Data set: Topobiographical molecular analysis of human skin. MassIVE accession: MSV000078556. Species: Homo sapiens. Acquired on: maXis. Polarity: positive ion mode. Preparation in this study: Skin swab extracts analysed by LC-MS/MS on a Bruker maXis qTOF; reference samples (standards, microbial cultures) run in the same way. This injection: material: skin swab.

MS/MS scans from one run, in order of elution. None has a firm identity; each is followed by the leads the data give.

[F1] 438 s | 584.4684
m/z 584.472 i 1000 assignment precursor
m/z 569.450 i 40
m/z 568.448 i 148
m/z 567.447 i 469 assignment C30H63O9+ (loss of NH3)
m/z 371.226 i 80 assignment C16H35O9+
m/z 329.303 i 36
m/z 327.202 i 16
m/z 286.280 i 23
m/z 285.277 i 67 assignment C18H37O2+
m/z 283.175 i 15
m/z 265.164 i 21 assignment C12H25O6+
m/z 221.137 i 37 assignment C10H21O5+
m/z 177.111 i 49 assignment C8H17O4+
m/z 133.086 i 59 assignment C6H13O3+
Annotation: [M+NH4]+ of C30H62O9; a weak lead is CCCCCCCCCCCCCCOCCOCCOCCOCCOCCOCCOCCOCCO or something close to it. Estimated probability 0.52.
Structure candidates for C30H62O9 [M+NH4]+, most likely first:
- CCCCCCCCCCCCCCOCCOCCOCCOCCOCCOCCOCCOCCO: 0.52
- not listed: 0.48

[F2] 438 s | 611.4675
m/z 611.476 i 1000 assignment precursor
m/z 609.425 i 156
m/z 608.438 i 160
m/z 421.352 i 168 assignment C23H49O6+ (loss of C9H18O4)
m/z 415.252 i 512 assignment C18H39O10+ (loss of C14H28)
m/z 329.302 i 304 assignment C20H41O3+
m/z 327.202 i 200 assignment C14H31O8+
m/z 285.279 i 628 assignment C18H37O2+
m/z 283.167 i 164 assignment C19H23O2+
m/z 265.165 i 252 assignment C12H25O6+
m/z 222.139 i 176
m/z 221.138 i 248 assignment C10H21O5+
m/z 177.111 i 496 assignment C8H17O4+
m/z 133.085 i 496 assignment C6H13O3+
Annotation: Ion formula probably C32H67O10+. Estimated probability 0.58.
Structure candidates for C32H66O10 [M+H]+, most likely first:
- CCCCCCCCCCCCCCOCCOCCOCCOCCOCCOCCOCCOCCOCCO: 0.38
- not listed: 0.62

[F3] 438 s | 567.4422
m/z 567.445 i 954 assignment precursor
m/z 372.233 i 137
m/z 371.227 i 459 assignment C16H35O9+ (loss of C14H28)
m/z 329.306 i 239 assignment C20H41O3+
m/z 327.199 i 188 assignment C14H31O8+
m/z 286.284 i 147
m/z 285.276 i 310 assignment C18H37O2+
m/z 241.254 i 180 assignment C16H33O+
m/z 221.137 i 269 assignment C10H21O5+
m/z 197.225 i 152 assignment C14H29+
m/z 177.110 i 530 assignment C8H17O4+
m/z 134.089 i 221
m/z 133.085 i 1000 assignment C6H13O3+
m/z 117.090 i 140 assignment C6H13O2+
Annotation: Likely formula C30H62O9 ([M+H]+, ion C30H63O9+). Estimated probability 0.89.
Structure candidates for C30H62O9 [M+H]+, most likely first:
- CCCCCCCCCCCCCCOCCOCCOCCOCCOCCOCCOCCOCCO: 0.49
- not listed: 0.51

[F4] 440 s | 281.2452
m/z 264.244 i 281
m/z 263.236 i 736 assignment C18H31O+ (loss of H2O)
m/z 245.225 i 1000 assignment C18H29+ (loss of 2 H2O)
m/z 193.158 i 270 assignment C13H21O+ (loss of C5H12O)
m/z 175.148 i 364
m/z 165.125 i 328 assignment C11H17O+ (loss of C7H16O)
m/z 163.147 i 232 assignment C12H19+ (loss of C6H14O2)
m/z 161.131 i 287
m/z 151.148 i 246 assignment C11H19+ (loss of C7H14O2)
m/z 149.132 i 484 assignment C11H17+ (loss of C7H16O2)
m/z 133.101 i 287 assignment C10H13+ (loss of C8H20O2)
m/z 111.115 i 235 assignment C8H15+ (loss of C10H18O2)
m/z 109.100 i 323 assignment C8H13+ (loss of C10H20O2)
m/z 105.068 i 252 assignment C8H9+ (loss of C10H24O2)
Annotation: Likely formula C18H32O2 ([M+H]+, ion C18H33O2+). Estimated probability 0.78.

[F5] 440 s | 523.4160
m/z 523.419 i 685 assignment precursor
m/z 521.346 i 167
m/z 479.390 i 113 assignment C26H55O7+ (loss of C2H4O)
m/z 329.302 i 154 assignment C20H41O3+ (loss of C8H18O5)
m/z 327.200 i 1000 assignment C14H31O8+ (loss of C14H28)
m/z 297.245 i 97
m/z 285.278 i 612 assignment C18H37O2+
m/z 283.174 i 124 assignment C12H27O7+
m/z 239.144 i 148
m/z 211.131 i 111 assignment C12H19O3+
m/z 178.118 i 194
m/z 177.113 i 439
m/z 133.085 i 677
m/z 127.150 i 108
Annotation: Likely formula C28H58O8 ([M+H]+, ion C28H59O8+). Class: Organooxygen compounds. A better scan would help confirm this. Estimated probability 0.88.
Structure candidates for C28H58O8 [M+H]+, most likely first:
- CCCCCCCCCCCCCCOCCOCCOCCOCCOCCOCCOCCO: 0.36
- not listed: 0.64

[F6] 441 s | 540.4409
m/z 540.444 i 785 assignment precursor
m/z 525.428 i 65
m/z 524.422 i 364
m/z 523.420 i 1000 assignment C28H59O8+ (loss of NH3)
m/z 435.371 i 47
m/z 330.305 i 109
m/z 329.307 i 78
m/z 327.201 i 255 assignment C14H31O8+
m/z 285.275 i 160 assignment C18H37O2+
m/z 265.165 i 78 assignment C12H25O6+
m/z 221.136 i 100
m/z 177.110 i 183
m/z 133.085 i 150
m/z 125.094 i 44 assignment C8H13O+
Annotation: [M+NH4]+ of C28H58O8; a weak lead is CCCCCCCCCCCCCCOCCOCCOCCOCCOCCOCCOCCO or something close to it. Estimated probability 0.62.
Structure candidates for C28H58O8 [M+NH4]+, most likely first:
- CCCCCCCCCCCCCCOCCOCCOCCOCCOCCOCCOCCO: 0.62
- not listed: 0.38

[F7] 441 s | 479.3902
m/z 479.393 i 1000 assignment precursor
m/z 391.335 i 147 assignment C22H47O5+ (loss of C4H8O2)
m/z 329.304 i 367 assignment C20H41O3+ (loss of C6H14O4)
m/z 286.281 i 118
m/z 285.280 i 199 assignment C18H37O2+ (loss of C8H18O5)
m/z 283.174 i 743 assignment C12H27O7+ (loss of C14H28)
m/z 265.161 i 127 assignment C12H25O6+
m/z 239.151 i 130
m/z 221.138 i 228
m/z 197.225 i 211 assignment C14H29+
m/z 195.121 i 116 assignment C8H19O5+
m/z 177.111 i 520
m/z 134.086 i 153
m/z 133.085 i 754
Annotation: Likely formula C26H54O7 ([M+H]+, ion C26H55O7+). Estimated probability 0.75.
Structure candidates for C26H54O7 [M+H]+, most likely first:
- 3,6,9,12,15,18-Hexaoxadotriacontan-1-ol, CCCCCCCCCCCCCCOCCOCCOCCOCCOCCOCCO: 0.38
- CC(C)(C)OCCCCCCCCCCCCOCCOCCOCCOCCOCCO: 0.06
- CCCCCCCCCCCCCCC(O)COCCOCCOCCOCCOCCO: 0.03
- not listed: 0.53

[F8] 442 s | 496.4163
m/z 496.418 i 313 assignment precursor
m/z 481.398 i 68
m/z 480.396 i 322
m/z 479.393 i 1000 assignment C26H55O7+ (loss of NH3)
m/z 435.364 i 67 assignment C24H51O6+ (loss of C2H7NO)
m/z 413.321 i 71
m/z 330.306 i 45
m/z 329.308 i 97
m/z 285.276 i 141
m/z 284.178 i 50
m/z 283.174 i 254 assignment C12H27O7+
m/z 241.249 i 53 assignment C16H33O+
m/z 177.111 i 87
m/z 133.085 i 182
Annotation: [M+NH4]+ of C26H54O7; a weak lead is 3,6,9,12,15,18-Hexaoxadotriacontan-1-ol, CCCCCCCCCCCCCCOCCOCCOCCOCCOCCOCCO or something close to it. Estimated probability 0.51.
Structure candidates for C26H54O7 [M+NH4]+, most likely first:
- 3,6,9,12,15,18-Hexaoxadotriacontan-1-ol, CCCCCCCCCCCCCCOCCOCCOCCOCCOCCOCCO: 0.51
- not listed: 0.49

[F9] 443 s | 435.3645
m/z 435.365 i 837 assignment precursor
m/z 285.281 i 218
m/z 247.170 i 257
m/z 241.247 i 111
m/z 240.148 i 121
m/z 239.147 i 873 assignment C10H23O6+ (loss of C14H28)
m/z 197.226 i 130 assignment C14H29+
m/z 195.122 i 114 assignment C8H19O5+
m/z 177.111 i 368
m/z 159.114 i 121
m/z 151.096 i 124 assignment C6H15O4+
m/z 133.086 i 1000
m/z 117.094 i 205
m/z 107.087 i 104
Annotation: Ion formula probably C24H51O6+. Possibly formed in the source. Estimated probability 0.58.

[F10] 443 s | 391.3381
m/z 391.339 i 804 assignment precursor
m/z 389.342 i 84
m/z 365.711 i 78
m/z 347.315 i 102 assignment C20H43O4+ (loss of C2H4O)
m/z 285.278 i 81 assignment C18H37O2+ (loss of C4H10O3)
m/z 196.123 i 250
m/z 195.122 i 1000 assignment C8H19O5+ (loss of C14H28)
m/z 177.112 i 268
m/z 157.187 i 93
m/z 155.175 i 99
m/z 151.094 i 208 assignment C6H15O4+
m/z 133.085 i 816
m/z 107.070 i 133 assignment C4H11O3+
m/z 97.099 i 78 assignment C7H13+
Annotation: Ion formula probably C22H47O5+. Estimated probability 0.58.
Structure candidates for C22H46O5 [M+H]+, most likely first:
- 2-[2-[2-(2-tetradecoxyethoxy)ethoxy]ethoxy]ethanol, CCCCCCCCCCCCCCOCCOCCOCCOCCO: 0.37
- 2-[2-[2-(2-tetradecan-6-yloxyethoxy)ethoxy]ethoxy]ethanol, CCCCCCCCC(CCCCC)OCCOCCOCCOCCO: 0.04
- not listed: 0.59

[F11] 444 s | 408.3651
m/z 392.344 i 211
m/z 391.342 i 1000 assignment C22H47O5+ (loss of NH3)
m/z 285.278 i 49
m/z 197.226 i 20
m/z 195.122 i 270 assignment C8H19O5+
m/z 177.111 i 88
m/z 133.085 i 114
Annotation: [M+NH4]+ of C22H46O5; a weak lead is 2-[2-[2-(2-tetradecoxyethoxy)ethoxy]ethoxy]ethanol, CCCCCCCCCCCCCCOCCOCCOCCOCCO or something close to it. Class: Organooxygen compounds. Estimated probability 0.62.
Structure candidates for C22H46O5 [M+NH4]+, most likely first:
- 2-[2-[2-(2-tetradecoxyethoxy)ethoxy]ethoxy]ethanol, CCCCCCCCCCCCCCOCCOCCOCCOCCO: 0.62
- not listed: 0.38

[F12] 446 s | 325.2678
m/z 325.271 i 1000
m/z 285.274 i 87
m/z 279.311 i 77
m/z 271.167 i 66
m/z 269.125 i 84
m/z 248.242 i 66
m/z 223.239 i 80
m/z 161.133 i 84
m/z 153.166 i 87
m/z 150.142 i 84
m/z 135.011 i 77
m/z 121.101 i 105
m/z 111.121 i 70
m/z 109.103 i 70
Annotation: Ion formula probably C18H38NaO3+. Another ion of the same compound would help confirm this.

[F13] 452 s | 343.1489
m/z 341.268 i 46
m/z 273.250 i 53
m/z 263.077 i 46
m/z 191.140 i 53 assignment C13H19O+ (loss of C7H4O4)
m/z 174.027 i 55
m/z 165.127 i 53 assignment C11H17O+ (loss of C9H6O4)
m/z 164.079 i 164
m/z 163.075 i 1000 assignment C10H11O2+ (loss of C10H12O3)
m/z 162.987 i 46
m/z 155.178 i 46
m/z 133.103 i 49
m/z 106.041 i 53
m/z 105.034 i 679 assignment C7H5O+
m/z 104.967 i 46
Annotation: Likely Di(propylene glycol) dibenzoate, CC(COCC(C)OC(=O)c1ccccc1)OC(=O)c1ccccc1 or a close isomer (C20H22O5, [M+H]+). Estimated probability 0.82.
Structure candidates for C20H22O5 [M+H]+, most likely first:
- Di(propylene glycol) dibenzoate, CC(COCC(C)OC(=O)c1ccccc1)OC(=O)c1ccccc1: 0.31
- 2-(2-benzoyloxypropoxy)propyl benzoate, CC(COC(=O)c1ccccc1)OCC(C)OC(=O)c1ccccc1: 0.11
- 3-(3-benzoyloxypropoxy)propyl benzoate, O=C(OCCCOCCCOC(=O)c1ccccc1)c1ccccc1: 0.10
- 2-(1-benzoyloxypropan-2-yloxy)propyl benzoate, CC(COC(=O)c1ccccc1)OC(C)COC(=O)c1ccccc1: 0.09
- not listed: 0.39

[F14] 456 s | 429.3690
m/z 429.372 i 1000 assignment precursor
m/z 427.298 i 207
m/z 412.354 i 143
m/z 411.359 i 458 assignment C29H47O+ (loss of H2O)
m/z 409.345 i 171
m/z 394.356 i 139
m/z 393.352 i 291 assignment C29H45+ (loss of 2 H2O)
m/z 309.278 i 143 assignment C20H37O2+ (loss of C9H12)
m/z 225.163 i 163 assignment C17H21+
m/z 201.160 i 139 assignment C15H21+
m/z 121.099 i 159 assignment C9H13+
m/z 121.064 i 159 assignment C8H9O+
m/z 107.085 i 171 assignment C8H11+
m/z 105.068 i 143 assignment C8H9+
Annotation: Ion formula probably C29H49O2+. A better scan would help confirm this. Estimated probability 0.77.

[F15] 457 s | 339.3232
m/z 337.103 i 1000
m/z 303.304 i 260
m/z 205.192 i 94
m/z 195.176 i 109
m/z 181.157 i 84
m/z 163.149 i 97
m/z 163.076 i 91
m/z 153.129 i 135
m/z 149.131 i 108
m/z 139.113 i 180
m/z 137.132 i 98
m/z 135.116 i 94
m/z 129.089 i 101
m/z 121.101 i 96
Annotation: Ion formula probably C22H43O2+.

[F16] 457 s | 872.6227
m/z 872.629 i 1000 assignment precursor
m/z 870.564 i 31
m/z 869.492 i 36
m/z 856.610 i 49
m/z 855.604 i 58 assignment C44H87O15+ (loss of NH3)
m/z 529.356 i 25 assignment C25H53O11+
m/z 366.142 i 25
m/z 365.137 i 31 assignment C22H21O5+
m/z 310.281 i 167
m/z 309.278 i 568 assignment C20H37O2+
m/z 177.113 i 31 assignment C8H17O4+
m/z 135.115 i 25 assignment C10H15+
m/z 123.116 i 27 assignment C9H15+
m/z 109.099 i 32 assignment C8H13+
Annotation: Likely formula C44H86O15 ([M+NH4]+, ion C44H90NO15+). A better scan would help confirm this. Estimated probability 0.74.
Structure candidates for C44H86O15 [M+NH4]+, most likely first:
- CCCCCCCCC=CCCCCCCCC(=O)OCCOCCOCCOCCOCCOCCOCCOCCOCCOCCOCCOCCOCCO (in silico): 0.14
- not listed: 0.86

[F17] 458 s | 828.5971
m/z 828.604 i 1000 assignment precursor
m/z 824.447 i 27
m/z 813.572 i 32
m/z 812.586 i 55
m/z 811.577 i 85 assignment C42H83O14+ (loss of NH3)
m/z 581.325 i 25
m/z 310.280 i 215
m/z 309.278 i 877 assignment C20H37O2+
m/z 231.201 i 29
m/z 209.188 i 28
m/z 173.154 i 58 assignment C10H21O2+
m/z 149.133 i 30
m/z 125.095 i 25
m/z 95.084 i 27
Annotation: [M+NH4]+ of C42H82O14; a weak lead is CCCCCCCCC=CCCCCCCCC(=O)OCCOCCOCCOCCOCCOCCOCCOCCOCCOCCOCCOCCO or something close to it. A better scan would help confirm this. Estimated probability 0.52.
Structure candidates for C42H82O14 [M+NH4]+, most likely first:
- CCCCCCCCC=CCCCCCCCC(=O)OCCOCCOCCOCCOCCOCCOCCOCCOCCOCCOCCOCCO: 0.52
- CCCCCCCCC=CCCCCCCCC(=O)C(O)COCCOCCOCCOCCOCCOCCOCCOCCOCCOCCOCCO: 0.04
- not listed: 0.44

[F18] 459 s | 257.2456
m/z 257.247 i 1000 assignment precursor
m/z 237.221 i 52
m/z 187.169 i 51 assignment C11H23O2+ (loss of C5H10)
m/z 159.135 i 54
m/z 153.129 i 45
m/z 145.121 i 67 assignment C8H17O2+ (loss of C8H16)
m/z 131.106 i 75 assignment C7H15O2+ (loss of C9H18)
m/z 125.095 i 47 assignment C8H13O+ (loss of C8H20O)
m/z 121.102 i 46 assignment C9H13+ (loss of C7H20O2)
m/z 117.090 i 65 assignment C6H13O2+ (loss of C10H20)
m/z 111.115 i 43 assignment C8H15+ (loss of C8H18O2)
m/z 109.100 i 52 assignment C8H13+ (loss of C8H20O2)
m/z 103.075 i 118 assignment C5H11O2+ (loss of C11H22)
m/z 95.084 i 50 assignment C7H11+ (loss of C9H22O2)
Annotation: Ion formula probably C16H33O2+. Estimated probability 0.74.

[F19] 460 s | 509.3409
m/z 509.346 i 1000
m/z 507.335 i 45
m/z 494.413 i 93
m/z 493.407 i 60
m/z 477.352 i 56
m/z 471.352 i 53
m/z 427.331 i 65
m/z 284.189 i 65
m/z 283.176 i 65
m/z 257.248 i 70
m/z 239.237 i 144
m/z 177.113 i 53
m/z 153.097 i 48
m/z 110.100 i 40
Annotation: Ion formula probably C27H50NaO7+. Another ion of the same compound would help confirm this.

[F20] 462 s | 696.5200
m/z 696.524 i 945 assignment precursor
m/z 693.426 i 33
m/z 681.508 i 47
m/z 680.499 i 63
m/z 679.497 i 308 assignment C36H71O11+ (loss of NH3)
m/z 591.440 i 32
m/z 441.350 i 59
m/z 311.287 i 65
m/z 310.281 i 257
m/z 309.279 i 1000 assignment C20H37O2+
m/z 177.108 i 53
m/z 133.101 i 33
m/z 123.078 i 48 assignment C8H11O+
m/z 121.101 i 43 assignment C9H13+
Annotation: [M+NH4]+ of C36H70O11; a weak lead is CCCCCCCCC=CCCCCCCCC(=O)OCCOCCOCCOCCOCCOCCOCCOCCOCCO or something close to it. Estimated probability 0.64.
Structure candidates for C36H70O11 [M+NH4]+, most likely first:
- CCCCCCCCC=CCCCCCCCC(=O)OCCOCCOCCOCCOCCOCCOCCOCCOCCO: 0.64
- not listed: 0.36

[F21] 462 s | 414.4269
m/z 414.428 i 1000 assignment precursor
m/z 412.358 i 95
m/z 412.326 i 215
m/z 411.363 i 106
m/z 411.327 i 73
m/z 397.419 i 115
m/z 397.349 i 93
m/z 396.418 i 823 assignment C26H54NO+ (loss of H2O)
m/z 394.354 i 64
m/z 378.408 i 95 assignment C26H52N+ (loss of 2 H2O)
m/z 366.415 i 133
m/z 273.184 i 60
m/z 219.135 i 62
m/z 107.072 i 62
Annotation: Ion formula probably C26H56NO2+. A better scan would help confirm this. Estimated probability 0.71.

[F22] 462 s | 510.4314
m/z 510.435 i 309 assignment precursor
m/z 495.416 i 135
m/z 495.366 i 156
m/z 494.410 i 326
m/z 493.408 i 1000 assignment C27H57O7+ (loss of NH3)
m/z 463.374 i 115
m/z 450.338 i 101
m/z 284.170 i 132 assignment C11H26NO7+
m/z 283.174 i 305 assignment C12H27O7+
m/z 217.956 i 142
m/z 191.996 i 97
m/z 163.149 i 125
m/z 159.115 i 94 assignment C12H15+
m/z 133.084 i 302
Annotation: [M+NH4]+ of C27H56O7; a weak lead is CCCCCCCCCCCCCCCOCCOCCOCCOCCOCCOCCO or something close to it. A better scan would help confirm this. Estimated probability 0.51.
Structure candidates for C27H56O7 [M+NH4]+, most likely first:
- CCCCCCCCCCCCCCCOCCOCCOCCOCCOCCOCCO: 0.51
- not listed: 0.49

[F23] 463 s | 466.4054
m/z 466.402 i 111 assignment precursor
m/z 451.393 i 68
m/z 450.387 i 185
m/z 449.382 i 1000 assignment C25H53O6+ (loss of NH3)
m/z 448.375 i 87
m/z 407.343 i 55
m/z 299.291 i 89
m/z 255.267 i 77 assignment C17H35O+
m/z 240.152 i 96
m/z 239.147 i 251 assignment C10H23O6+
m/z 211.236 i 70
m/z 178.116 i 62
m/z 177.114 i 87
m/z 133.084 i 164
Annotation: Likely formula C25H52O6 ([M+NH4]+, ion C25H56NO6+). Estimated probability 0.76.
Structure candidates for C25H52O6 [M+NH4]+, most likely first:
- CCCCCCCCCCCCCCCOCCOCCOCCOCCOCCO: 0.48
- CC(C)CCCC(C)CCCC(C)CCOCCOCCOCCOCCOCCO: 0.04
- not listed: 0.48

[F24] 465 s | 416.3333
m/z 414.429 i 1000
m/z 400.310 i 208
m/z 399.309 i 621 assignment C23H43O5+ (loss of NH3)
m/z 397.421 i 131
m/z 396.416 i 289
m/z 382.302 i 155
m/z 381.297 i 709 assignment C23H41O4+ (loss of H2O + NH3)
m/z 240.238 i 131
m/z 239.237 i 559 assignment C16H31O+ (loss of C7H15NO4)
m/z 163.077 i 122
m/z 144.071 i 131
m/z 143.070 i 773 assignment C7H11O3+
m/z 125.059 i 885 assignment C7H9O2+
m/z 97.065 i 115 assignment C6H9O+
Annotation: Ion formula probably C23H46NO5+. A better scan would help confirm this. Estimated probability 0.68.

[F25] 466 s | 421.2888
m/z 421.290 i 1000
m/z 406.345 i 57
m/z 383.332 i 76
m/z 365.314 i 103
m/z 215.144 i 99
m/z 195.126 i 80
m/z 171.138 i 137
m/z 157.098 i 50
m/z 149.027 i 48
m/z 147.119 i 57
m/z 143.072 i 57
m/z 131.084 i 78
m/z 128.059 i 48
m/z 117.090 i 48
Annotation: Ion formula probably C23H42NaO5+. Another ion of the same compound would help confirm this.

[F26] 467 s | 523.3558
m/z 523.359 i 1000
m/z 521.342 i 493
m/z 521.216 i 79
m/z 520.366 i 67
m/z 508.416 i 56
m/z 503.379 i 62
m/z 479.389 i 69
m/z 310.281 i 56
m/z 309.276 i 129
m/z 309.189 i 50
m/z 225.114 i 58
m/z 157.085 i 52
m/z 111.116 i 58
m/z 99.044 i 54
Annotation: Composition C28H52NaO7+; not identified further. Another ion of the same compound would help confirm this.

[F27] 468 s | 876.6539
m/z 876.661 i 1000 assignment precursor
m/z 861.658 i 15
m/z 860.635 i 28 assignment C43H90NO15+ (loss of CH4)
m/z 859.639 i 68 assignment C44H91O15+ (loss of NH3)
m/z 495.226 i 15 assignment C18H39O15+
m/z 445.401 i 14 assignment C30H53O2+
m/z 343.266 i 16
m/z 335.221 i 14 assignment C20H31O4+
m/z 328.214 i 14
m/z 311.202 i 16
m/z 249.217 i 22 assignment C17H29O+
m/z 199.144 i 15
m/z 125.094 i 14 assignment C8H13O+
m/z 97.101 i 14 assignment C7H13+
Annotation: Ion formula probably C44H94NO15+. A better scan would help confirm this. Estimated probability 0.90.

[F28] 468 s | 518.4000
m/z 484.370 i 181
m/z 483.368 i 369 assignment C28H51O6+ (loss of H2O + NH3)
m/z 481.353 i 147
m/z 314.275 i 216
m/z 313.272 i 833 assignment C19H37O3+
m/z 246.141 i 140
m/z 245.137 i 1000 assignment C12H21O5+
m/z 244.125 i 51
m/z 243.120 i 116 assignment C12H19O5+
m/z 228.130 i 100
m/z 227.127 i 677 assignment C12H19O4+
m/z 189.108 i 72
m/z 171.101 i 92 assignment C9H15O3+
m/z 125.096 i 98 assignment C8H13O+
Annotation: Ion formula probably C28H56NO7+.

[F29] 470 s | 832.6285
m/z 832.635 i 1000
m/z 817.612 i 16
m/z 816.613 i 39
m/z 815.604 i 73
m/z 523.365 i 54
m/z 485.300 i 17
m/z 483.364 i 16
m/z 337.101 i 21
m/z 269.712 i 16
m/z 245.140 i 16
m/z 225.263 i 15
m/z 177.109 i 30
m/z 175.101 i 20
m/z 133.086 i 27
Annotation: Composition C42H90NO14+; not identified further. A better scan would help confirm this.
